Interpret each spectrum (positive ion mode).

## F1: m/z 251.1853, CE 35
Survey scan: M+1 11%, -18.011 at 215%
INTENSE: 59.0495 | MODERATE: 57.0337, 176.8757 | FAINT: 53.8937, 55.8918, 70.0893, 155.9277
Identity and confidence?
Tentatively Tetrapropylene glycol, CC(O)COC(C)COC(C)COC(C)CO (C12H26O5, [M+H]+). Class: Organooxygen compounds. Confidence 0.52. Eluted at 17.2 min.
Candidates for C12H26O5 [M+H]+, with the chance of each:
- Tetrapropylene glycol, CC(O)COC(C)COC(C)COC(C)CO (0.52)
- CC(O)COC(C)COCC(C)OCC(C)O (0.06)
- 1-[2-[2-(2-hydroxypropoxy)propoxy]propoxy]propan-2-ol, CC(O)COCC(C)OCC(C)OCC(C)O (0.05)
- CC(O)COCC(C)OC(C)COCC(C)O (0.05)
- 3-[3-[3-(3-hydroxypropoxy)propoxy]propoxy]propan-1-ol, OCCCOCCCOCCCOCCCO (0.05)
- other (0.27)
Fragment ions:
- m/z 59.0495 C3H7O+
- m/z 57.0337 C3H5O+

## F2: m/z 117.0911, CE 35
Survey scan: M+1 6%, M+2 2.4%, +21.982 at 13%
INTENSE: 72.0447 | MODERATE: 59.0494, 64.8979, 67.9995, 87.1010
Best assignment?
Ion C6H13O2+, likely [M+H]+ of C6H12O2; structure open. Some main peaks are unassigned, so the spectrum may be mixed. Eluted at 17.2 min.

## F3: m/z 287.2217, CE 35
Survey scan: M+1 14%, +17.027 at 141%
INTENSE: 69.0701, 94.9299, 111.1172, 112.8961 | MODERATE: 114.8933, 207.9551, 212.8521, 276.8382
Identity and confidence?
Likely 2,2,4-Trimethyl-1,3-pentadienol diisobutyrate, CC(C)C(=O)OCC(C)(C)C(OC(=O)C(C)C)C(C)C (C16H30O4, [M+H]+). Some main peaks are unassigned, so the spectrum may be mixed. Eluted at 17.2 min.

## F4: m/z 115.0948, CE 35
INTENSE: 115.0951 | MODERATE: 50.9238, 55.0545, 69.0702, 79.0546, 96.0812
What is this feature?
Tentatively Caprolactam, OC1=NCCCCC1 (C6H11NO, [M+H]+). The selected precursor is its M+1 isotope peak. Confidence 0.68. The spectrum may be mixed. Eluted at 17.3 min.

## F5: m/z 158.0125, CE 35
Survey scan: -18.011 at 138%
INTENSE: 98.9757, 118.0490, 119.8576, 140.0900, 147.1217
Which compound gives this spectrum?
Reads as calcium adduct ion (CaC4H8NO3+). This scan alone may not settle the call. Confidence 0.85. Eluted at 17.3 min.

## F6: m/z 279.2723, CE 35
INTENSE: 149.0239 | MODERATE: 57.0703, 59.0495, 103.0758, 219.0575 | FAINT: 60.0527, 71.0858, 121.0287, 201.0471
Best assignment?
The ion is C15H36NO3+. The selected precursor is its M+1 isotope peak. The spectrum may be mixed. Eluted at 17.3 min.

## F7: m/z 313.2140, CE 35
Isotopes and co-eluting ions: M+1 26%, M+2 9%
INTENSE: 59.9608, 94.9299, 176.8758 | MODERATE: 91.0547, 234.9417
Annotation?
The ion is C16H34KO3+. Another ion of the same compound would help confirm this. Some main peaks are unassigned, so the spectrum may be mixed. Eluted at 17.3 min.

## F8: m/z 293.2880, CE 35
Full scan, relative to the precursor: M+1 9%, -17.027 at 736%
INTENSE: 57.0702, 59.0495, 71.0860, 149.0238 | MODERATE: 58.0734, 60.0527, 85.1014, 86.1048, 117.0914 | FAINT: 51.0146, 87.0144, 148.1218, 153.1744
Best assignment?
Ion C16H38NO3+, likely [M+NH4]+ of C16H34O3; structure open. The selected precursor is its M+1 isotope peak. Confidence 0.89. Eluted at 17.3 min.

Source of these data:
Organism or sample type: Vibrio cholerae
Instrument: Thermo Fusion Orbitrap
This injection: strain: N16961 background; method: hilic pos; material: bacterial cells; factor: mutanat; sample source: Bacterial origin
Title: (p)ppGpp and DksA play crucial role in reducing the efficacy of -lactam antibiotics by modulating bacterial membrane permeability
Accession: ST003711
